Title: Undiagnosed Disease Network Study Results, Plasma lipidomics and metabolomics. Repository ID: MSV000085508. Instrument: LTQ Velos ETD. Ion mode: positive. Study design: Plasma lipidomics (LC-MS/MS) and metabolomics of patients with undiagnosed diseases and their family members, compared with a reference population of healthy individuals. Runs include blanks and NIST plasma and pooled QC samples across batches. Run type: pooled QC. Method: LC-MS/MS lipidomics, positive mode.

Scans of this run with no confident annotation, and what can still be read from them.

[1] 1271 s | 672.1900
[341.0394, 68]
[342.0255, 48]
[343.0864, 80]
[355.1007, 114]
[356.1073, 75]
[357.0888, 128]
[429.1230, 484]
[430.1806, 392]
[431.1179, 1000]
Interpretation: Reads as siloxane background ion. A better scan would help confirm this. Confidence 0.93.

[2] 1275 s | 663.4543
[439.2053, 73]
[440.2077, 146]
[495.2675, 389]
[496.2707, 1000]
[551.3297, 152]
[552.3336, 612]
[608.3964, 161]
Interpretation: Likely Tris(2,4-di-tert-butylphenyl)phosphate, CC(C)(C)c1ccc(OP(=O)(Oc2ccc(C(C)(C)C)cc2C(C)(C)C)Oc2ccc(C(C)(C)C)cc2C(C)(C)C)c(C(C)(C)C)c1 (C42H63O4P, [M+H]+).

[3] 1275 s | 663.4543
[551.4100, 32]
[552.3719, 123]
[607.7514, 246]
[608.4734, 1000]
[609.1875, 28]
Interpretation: Ion formula C42H64O4P+; adduct and structure open. A better scan would help confirm this. Some main peaks are unassigned, so the spectrum may be mixed.

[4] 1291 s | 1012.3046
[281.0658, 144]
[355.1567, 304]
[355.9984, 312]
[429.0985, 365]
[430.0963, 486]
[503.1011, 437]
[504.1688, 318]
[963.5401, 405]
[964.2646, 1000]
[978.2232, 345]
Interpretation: Reads as siloxane background ion. A better scan would help confirm this. Confidence 0.93.

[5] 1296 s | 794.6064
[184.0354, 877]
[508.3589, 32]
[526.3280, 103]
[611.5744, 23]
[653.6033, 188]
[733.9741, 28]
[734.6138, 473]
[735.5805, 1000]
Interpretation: Ion formula probably C46H85NO7P+. A better scan would help confirm this.

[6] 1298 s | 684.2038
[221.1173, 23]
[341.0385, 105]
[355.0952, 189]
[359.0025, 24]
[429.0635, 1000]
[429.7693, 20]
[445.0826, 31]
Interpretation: Reads as siloxane background ion. A better scan would help confirm this. Confidence 0.93.

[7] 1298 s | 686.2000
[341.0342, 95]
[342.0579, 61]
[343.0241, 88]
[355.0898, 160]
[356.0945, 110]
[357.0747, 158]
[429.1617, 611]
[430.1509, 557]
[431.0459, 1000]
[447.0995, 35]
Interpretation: Reads as siloxane background ion. A better scan would help confirm this. Confidence 0.93.

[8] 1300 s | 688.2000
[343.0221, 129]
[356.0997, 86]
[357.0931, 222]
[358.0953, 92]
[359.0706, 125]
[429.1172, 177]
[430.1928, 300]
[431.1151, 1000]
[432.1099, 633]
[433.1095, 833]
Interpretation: Tentative formulas, best first: C29H39NO16P+ (score 0.19, explains 98%).

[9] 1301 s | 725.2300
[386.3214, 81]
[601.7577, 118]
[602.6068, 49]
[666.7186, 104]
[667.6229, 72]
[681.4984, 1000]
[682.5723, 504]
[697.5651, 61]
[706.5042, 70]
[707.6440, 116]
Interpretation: Ion formula probably C33H41O18+. A better scan would help confirm this. Some main peaks are unassigned, so the spectrum may be mixed.

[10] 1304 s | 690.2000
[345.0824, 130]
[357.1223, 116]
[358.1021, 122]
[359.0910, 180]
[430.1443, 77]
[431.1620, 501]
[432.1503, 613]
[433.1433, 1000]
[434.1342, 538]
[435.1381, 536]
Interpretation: Tentative formulas, best first: C30H37NNaO16+ (score 0.09, explains 97%).

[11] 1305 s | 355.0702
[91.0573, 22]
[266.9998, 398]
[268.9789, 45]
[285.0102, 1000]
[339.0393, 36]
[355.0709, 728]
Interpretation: Reads as siloxane background ion. Confidence 0.95.

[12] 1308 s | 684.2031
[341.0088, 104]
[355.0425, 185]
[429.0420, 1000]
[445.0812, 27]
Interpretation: Reads as siloxane background ion. A better scan would help confirm this. Confidence 0.93.

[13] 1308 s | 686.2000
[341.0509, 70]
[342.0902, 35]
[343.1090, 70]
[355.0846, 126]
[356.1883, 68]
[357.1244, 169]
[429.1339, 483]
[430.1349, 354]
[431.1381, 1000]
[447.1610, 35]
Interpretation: Reads as siloxane background ion. A better scan would help confirm this. Confidence 0.93.

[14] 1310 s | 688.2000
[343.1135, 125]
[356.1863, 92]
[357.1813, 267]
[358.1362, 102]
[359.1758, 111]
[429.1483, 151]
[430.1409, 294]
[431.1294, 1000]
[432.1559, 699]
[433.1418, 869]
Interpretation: Tentative formulas, best first: C29H39NO16P+ (score 0.15, explains 95%).

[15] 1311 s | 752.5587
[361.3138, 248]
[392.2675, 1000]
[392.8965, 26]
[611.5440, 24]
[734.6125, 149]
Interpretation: Ion formula probably C43H79NO7P+. Confidence 0.59.

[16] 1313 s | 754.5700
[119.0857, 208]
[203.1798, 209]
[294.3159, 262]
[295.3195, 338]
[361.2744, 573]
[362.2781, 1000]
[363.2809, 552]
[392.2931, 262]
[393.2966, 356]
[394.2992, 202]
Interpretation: Fragments with one fitting formula: 119.0857 C9H11+.

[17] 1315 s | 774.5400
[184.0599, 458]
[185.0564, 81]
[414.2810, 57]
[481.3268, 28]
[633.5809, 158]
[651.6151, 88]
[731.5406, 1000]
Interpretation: Ion formula probably C45H77NO7P+.

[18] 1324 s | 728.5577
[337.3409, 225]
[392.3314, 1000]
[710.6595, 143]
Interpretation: Ion formula probably C41H79NO7P+. Class: Glycerophospholipids. A better scan would help confirm this. Confidence 0.78.

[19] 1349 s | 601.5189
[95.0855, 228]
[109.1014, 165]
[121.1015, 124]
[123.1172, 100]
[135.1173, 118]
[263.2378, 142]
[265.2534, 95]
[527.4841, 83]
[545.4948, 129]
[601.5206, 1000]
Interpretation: Ion formula probably C39H69O4+. Confidence 0.85.

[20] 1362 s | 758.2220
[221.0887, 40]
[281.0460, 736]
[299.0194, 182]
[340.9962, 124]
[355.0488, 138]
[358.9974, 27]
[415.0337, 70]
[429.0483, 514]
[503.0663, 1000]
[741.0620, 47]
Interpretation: Reads as siloxane background ion. A better scan would help confirm this. Confidence 0.93.

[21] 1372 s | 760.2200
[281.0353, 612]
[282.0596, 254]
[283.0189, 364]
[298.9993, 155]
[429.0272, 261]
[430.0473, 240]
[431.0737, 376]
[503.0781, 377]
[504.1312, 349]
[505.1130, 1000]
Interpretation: Reads as siloxane background ion. A better scan would help confirm this. Confidence 0.93.

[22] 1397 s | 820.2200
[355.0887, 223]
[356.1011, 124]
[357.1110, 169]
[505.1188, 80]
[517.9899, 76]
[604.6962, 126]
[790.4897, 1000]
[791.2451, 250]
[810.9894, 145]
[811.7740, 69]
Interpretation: Reads as siloxane background ion. A better scan would help confirm this. Confidence 0.90.

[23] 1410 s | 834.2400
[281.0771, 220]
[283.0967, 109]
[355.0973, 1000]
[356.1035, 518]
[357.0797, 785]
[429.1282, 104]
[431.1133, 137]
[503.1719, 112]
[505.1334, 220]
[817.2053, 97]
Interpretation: Reads as siloxane background ion. A better scan would help confirm this. Confidence 0.93.

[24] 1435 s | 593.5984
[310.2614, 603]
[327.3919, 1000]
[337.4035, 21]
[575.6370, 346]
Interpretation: Ion formula probably C38H77N2O2+. A better scan would help confirm this.

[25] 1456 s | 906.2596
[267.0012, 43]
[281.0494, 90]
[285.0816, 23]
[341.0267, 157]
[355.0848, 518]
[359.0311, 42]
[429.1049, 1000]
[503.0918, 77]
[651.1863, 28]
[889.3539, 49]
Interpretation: Reads as siloxane background ion. A better scan would help confirm this. Confidence 0.93.

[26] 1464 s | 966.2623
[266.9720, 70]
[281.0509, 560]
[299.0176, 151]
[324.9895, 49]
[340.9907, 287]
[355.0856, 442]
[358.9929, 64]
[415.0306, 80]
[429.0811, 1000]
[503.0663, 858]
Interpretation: Reads as siloxane background ion. A better scan would help confirm this. Confidence 0.93.

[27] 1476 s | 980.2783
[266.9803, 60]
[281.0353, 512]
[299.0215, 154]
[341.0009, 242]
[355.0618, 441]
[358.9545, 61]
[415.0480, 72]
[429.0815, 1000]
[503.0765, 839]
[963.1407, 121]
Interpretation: Reads as siloxane background ion. A better scan would help confirm this. Confidence 0.93.

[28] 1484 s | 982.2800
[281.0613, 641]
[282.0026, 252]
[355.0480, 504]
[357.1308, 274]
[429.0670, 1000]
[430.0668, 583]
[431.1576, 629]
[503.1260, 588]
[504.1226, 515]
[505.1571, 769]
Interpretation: Ion formula probably C43H52NO25+. A better scan would help confirm this. Confidence 0.73.

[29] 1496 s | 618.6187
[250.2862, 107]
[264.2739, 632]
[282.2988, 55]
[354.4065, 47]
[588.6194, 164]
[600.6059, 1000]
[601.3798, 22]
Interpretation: A weak lead: Cer 41:1;O2, C41H81NO3, [M+H-H2O]+. A better scan would help confirm this. Confidence 0.60.

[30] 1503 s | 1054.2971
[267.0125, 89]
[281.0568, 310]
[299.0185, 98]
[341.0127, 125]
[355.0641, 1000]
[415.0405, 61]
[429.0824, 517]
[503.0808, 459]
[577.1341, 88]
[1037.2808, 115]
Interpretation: Reads as siloxane background ion. A better scan would help confirm this. Confidence 0.93.

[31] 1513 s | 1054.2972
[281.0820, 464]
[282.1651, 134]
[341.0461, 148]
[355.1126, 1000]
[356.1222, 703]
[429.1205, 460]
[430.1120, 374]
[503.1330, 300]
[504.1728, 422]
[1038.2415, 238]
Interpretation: Reads as siloxane background ion. A better scan would help confirm this. Confidence 0.93.

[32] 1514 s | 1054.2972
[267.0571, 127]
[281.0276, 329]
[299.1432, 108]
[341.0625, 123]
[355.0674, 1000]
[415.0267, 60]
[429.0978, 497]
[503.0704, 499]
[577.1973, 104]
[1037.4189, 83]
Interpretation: Reads as siloxane background ion. A better scan would help confirm this. Confidence 0.93.

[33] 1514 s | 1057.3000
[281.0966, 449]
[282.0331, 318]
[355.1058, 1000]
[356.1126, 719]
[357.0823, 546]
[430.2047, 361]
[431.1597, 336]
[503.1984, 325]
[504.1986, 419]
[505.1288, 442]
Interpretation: Reads as siloxane background ion. A better scan would help confirm this. Confidence 0.90.

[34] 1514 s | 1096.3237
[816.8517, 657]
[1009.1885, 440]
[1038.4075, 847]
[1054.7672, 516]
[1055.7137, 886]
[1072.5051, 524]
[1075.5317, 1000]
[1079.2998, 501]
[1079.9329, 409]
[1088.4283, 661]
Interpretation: Losses from the precursor: NH3 to 1079.2998.
